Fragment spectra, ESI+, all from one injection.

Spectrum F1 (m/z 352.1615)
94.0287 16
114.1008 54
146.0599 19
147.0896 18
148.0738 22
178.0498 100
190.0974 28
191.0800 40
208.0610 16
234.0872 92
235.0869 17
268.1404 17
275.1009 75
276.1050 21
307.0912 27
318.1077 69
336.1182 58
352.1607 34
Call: No annotation. Retention 211 s.

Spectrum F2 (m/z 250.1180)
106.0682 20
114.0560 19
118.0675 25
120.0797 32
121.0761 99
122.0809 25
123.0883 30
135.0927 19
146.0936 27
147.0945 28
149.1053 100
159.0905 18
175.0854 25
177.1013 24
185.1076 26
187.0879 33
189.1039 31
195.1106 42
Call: Ion formula probably C12H16N3O3+. This scan alone may not settle the call. Retention 217 s.

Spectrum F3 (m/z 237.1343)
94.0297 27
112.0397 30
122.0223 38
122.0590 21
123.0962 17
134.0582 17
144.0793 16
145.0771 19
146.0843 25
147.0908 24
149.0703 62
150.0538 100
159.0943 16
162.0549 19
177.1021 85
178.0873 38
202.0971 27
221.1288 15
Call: Ion formula probably C11H17N4O2+. This ion alone may not settle the call. Retention 218 s.
Fragment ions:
94.0297 C5H4NO+
112.0397 C5H6NO2+
122.0223 C4H2N4O+•
122.0590 C7H8NO+
134.0582 C6H6N4+•
145.0771 C9H9N2+
146.0843 C9H10N2+•
147.0908 C9H11N2+
149.0703 C8H9N2O+
162.0549 C9H8NO2+
177.1021 C10H13N2O+
178.0873 C10H12NO2+
202.0971 C11H12N3O+

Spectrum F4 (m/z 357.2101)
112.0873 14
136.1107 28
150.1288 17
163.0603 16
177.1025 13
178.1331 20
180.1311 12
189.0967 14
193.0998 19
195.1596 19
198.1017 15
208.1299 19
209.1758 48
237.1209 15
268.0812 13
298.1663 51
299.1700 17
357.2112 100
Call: Fragments with one fitting formula: 150.1288 C10H16N+. Retention 221 s.

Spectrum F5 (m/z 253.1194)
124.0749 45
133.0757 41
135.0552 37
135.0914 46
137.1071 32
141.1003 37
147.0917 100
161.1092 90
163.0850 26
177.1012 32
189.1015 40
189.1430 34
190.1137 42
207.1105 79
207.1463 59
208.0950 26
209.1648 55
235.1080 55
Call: Ion formula probably C12H17N2O4+. Retention 235 s.

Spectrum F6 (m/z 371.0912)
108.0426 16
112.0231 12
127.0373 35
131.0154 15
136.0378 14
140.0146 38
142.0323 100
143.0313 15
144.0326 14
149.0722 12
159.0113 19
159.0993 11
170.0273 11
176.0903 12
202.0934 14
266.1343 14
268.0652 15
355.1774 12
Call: Not annotated. Retention 249 s.

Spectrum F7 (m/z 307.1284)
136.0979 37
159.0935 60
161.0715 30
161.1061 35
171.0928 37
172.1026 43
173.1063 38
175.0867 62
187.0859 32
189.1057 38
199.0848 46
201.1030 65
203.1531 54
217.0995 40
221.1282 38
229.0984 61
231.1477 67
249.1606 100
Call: Ion formula probably C15H19N2O5+. Retention 250 s.
Fragment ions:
136.0979 C5H14NO3+
161.0715 C9H9N2O+
161.1061 C10H13N2+
171.0928 C11H11N2+
173.1063 C11H13N2+
175.0867 C10H11N2O+
187.0859 C11H11N2O+
199.0848 C9H13NO4+•
201.1030 C12H13N2O+
221.1282 C12H17N2O2+
229.0984 C13H13N2O2+
Structure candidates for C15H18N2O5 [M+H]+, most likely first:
OCC1OC(c2ncc(-c3ccccc3)[nH]2)C(O)C(O)C1O 4%
Cc1cc(C)c2cc(C3OC(CO)C(O)C3O)c(=O)[nH]c2n1 3%
Cc1cnc2[nH]c(=O)c(C3OC(CO)C(O)C3O)cc2c1C 3%
something else 90%

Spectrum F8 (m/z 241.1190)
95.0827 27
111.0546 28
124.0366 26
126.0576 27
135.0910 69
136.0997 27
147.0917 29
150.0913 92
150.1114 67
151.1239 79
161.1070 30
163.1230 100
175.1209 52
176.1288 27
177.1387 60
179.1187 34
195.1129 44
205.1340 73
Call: Neutral losses: CH2O2 to 195.1129. Tentative formulas, best first: C11H17N2O4+, score 0.75. If right, neutral C11H16N2O4, [M+H]+. Assuming C11H17N2O4+: fragments: 195.1129 C10H15N2O2+, 179.1187 C10H15N2O+, 163.1230 C10H15N2+, 161.1070 C10H13N2+, 151.1239 C9H15N2+, 150.0913 C9H12NO+, 147.0917 C9H11N2+, 135.0910 C8H11N2+, 111.0546 C5H7N2O+. Retention 260 s.

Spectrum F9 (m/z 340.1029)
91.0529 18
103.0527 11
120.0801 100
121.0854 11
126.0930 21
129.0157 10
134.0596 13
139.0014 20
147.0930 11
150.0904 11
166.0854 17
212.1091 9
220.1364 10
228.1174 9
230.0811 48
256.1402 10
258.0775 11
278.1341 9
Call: Ion formula probably C15H18NO8+. Retention 261 s.
Fragment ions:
120.0801 C8H10N+
134.0596 C8H8NO+
150.0904 C9H12NO+
166.0854 C9H12NO2+
230.0811 C13H12NO3+
258.0775 C14H12NO4+

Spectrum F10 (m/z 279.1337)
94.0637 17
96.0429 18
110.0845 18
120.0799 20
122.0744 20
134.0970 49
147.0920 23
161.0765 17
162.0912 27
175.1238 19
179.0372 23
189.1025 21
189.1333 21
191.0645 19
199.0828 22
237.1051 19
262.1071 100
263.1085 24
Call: Neutral losses: NH3 to 262.1071, C5H8O4 to 147.0920. Tentative formulas, best first: C14H19N2O4+, score 0.91. Assuming C14H19N2O4+: fragment formulas: 262.1071 C14H16NO4+, 189.1025 C11H13N2O+, 175.1238 C11H15N2+, 162.0912 C10H12NO+, 147.0920 C9H11N2+, 134.0970 C9H12N+, 120.0799 C8H10N+. Retention 262 s.

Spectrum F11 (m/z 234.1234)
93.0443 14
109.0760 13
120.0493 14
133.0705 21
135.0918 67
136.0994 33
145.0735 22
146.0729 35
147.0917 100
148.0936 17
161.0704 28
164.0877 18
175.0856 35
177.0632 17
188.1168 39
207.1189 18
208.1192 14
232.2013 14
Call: C12H16N3O2+; most likely C12H15N3O2 as [M+H]+. No structure assigned. Retention 266 s.
Fragment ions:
93.0443 C5H5N2+
109.0760 C6H9N2+
135.0918 C8H11N2+
136.0994 C8H12N2+•
146.0729 C10H10O+•
147.0917 C9H11N2+
161.0704 C9H9N2O+
175.0856 C10H11N2O+
188.1168 C11H14N3+
208.1192 C11H16N2O2+•

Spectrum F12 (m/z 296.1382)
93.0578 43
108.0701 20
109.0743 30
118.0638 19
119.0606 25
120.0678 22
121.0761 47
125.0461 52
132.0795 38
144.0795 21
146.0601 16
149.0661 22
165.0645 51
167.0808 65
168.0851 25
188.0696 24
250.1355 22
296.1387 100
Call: C17H18N3O2+; most likely C17H17N3O2 as [M+H]+. No structure assigned. Retention 282 s.
Fragment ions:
93.0578 C6H7N+•
118.0638 C8H8N+
119.0606 C7H7N2+
120.0678 C7H8N2+•
121.0761 C7H9N2+
125.0461 C6H7NO2+•
132.0795 C9H10N+
144.0795 C10H10N+
146.0601 C9H8NO+
165.0645 C8H9N2O2+
167.0808 C8H11N2O2+
188.0696 C11H10NO2+
250.1355 C16H16N3+
296.1387 precursor
Structure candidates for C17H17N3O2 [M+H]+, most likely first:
3-(1H-indol-3-yl)-2-(pyridin-2-ylmethylamino)propanoic acid, O=C(O)C(Cc1c[nH]c2ccccc12)NCc1ccccn1 13%
3-(1H-indol-3-yl)-2-(pyridin-4-ylmethylamino)propanoic acid, O=C(O)C(Cc1c[nH]c2ccccc12)NCc1ccncc1 12%
3-(1H-indol-3-yl)-2-(pyridin-3-ylmethylamino)propanoic acid, O=C(O)C(Cc1c[nH]c2ccccc12)NCc1cccnc1 5%
something else 70%

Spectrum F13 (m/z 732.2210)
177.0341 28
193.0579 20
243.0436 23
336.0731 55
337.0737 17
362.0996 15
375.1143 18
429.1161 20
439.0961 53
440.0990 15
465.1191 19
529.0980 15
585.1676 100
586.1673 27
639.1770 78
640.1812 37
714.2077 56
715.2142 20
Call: Neutral losses: H2O to 714.2077. Tentative formulas, best first: C38H39NO12P+, score 0.19. Retention 304 s.

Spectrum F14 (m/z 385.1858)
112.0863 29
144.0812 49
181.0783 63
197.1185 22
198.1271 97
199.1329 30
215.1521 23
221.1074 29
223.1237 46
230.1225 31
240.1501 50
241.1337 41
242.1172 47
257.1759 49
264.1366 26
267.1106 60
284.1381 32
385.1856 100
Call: Fragments with one fitting formula: 144.0812 C10H10N+. Retention 351 s.

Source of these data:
Sample origin: Solanum tuberosum
Instrument: maXis Impact
Preparation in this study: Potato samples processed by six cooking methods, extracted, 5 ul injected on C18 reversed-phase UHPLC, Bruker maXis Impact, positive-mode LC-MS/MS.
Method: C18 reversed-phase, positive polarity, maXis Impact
Material: potato tuber
Treatment: Chips
Flesh color: White
Strain: Atlantic
Study: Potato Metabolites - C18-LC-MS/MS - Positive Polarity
